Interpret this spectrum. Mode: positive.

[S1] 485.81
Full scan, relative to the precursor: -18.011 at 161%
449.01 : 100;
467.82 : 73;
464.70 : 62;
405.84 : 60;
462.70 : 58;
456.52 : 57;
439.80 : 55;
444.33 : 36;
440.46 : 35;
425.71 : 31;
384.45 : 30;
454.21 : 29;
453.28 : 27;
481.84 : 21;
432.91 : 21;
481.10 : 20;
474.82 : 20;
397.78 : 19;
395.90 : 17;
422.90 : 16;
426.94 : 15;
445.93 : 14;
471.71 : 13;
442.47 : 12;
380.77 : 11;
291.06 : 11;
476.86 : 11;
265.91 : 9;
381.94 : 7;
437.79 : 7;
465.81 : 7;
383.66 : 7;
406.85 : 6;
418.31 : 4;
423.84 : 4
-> Likely inorganic or metal-containing ion. Confidence 0.65. It comes off at 105.9 min. CE 35.

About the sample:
Instrument: LTQ-FT (Thermo Fisher Scientific)
Run details: blank or medium control
Data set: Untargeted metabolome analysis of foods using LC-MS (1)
